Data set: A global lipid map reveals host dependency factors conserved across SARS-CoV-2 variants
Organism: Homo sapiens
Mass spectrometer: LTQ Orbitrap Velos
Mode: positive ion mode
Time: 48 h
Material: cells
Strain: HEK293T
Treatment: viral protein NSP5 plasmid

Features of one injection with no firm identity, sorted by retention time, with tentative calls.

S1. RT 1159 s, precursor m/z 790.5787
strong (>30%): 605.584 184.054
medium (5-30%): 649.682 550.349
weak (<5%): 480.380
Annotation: Ion formula probably C46H81NO7P+. This scan alone may not settle the call. Much of the strong signal is not assigned to this ion.

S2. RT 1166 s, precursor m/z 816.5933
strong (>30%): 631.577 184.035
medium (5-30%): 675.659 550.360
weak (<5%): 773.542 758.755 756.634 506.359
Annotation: Ion formula probably C48H83NO7P+. This scan alone may not settle the call.

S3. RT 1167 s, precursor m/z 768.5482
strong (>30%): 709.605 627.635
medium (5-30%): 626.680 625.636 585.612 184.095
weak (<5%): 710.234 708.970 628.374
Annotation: Ion formula C43H77NO8P+; adduct and structure open. What was isolated is the M+2 isotope of that ion.
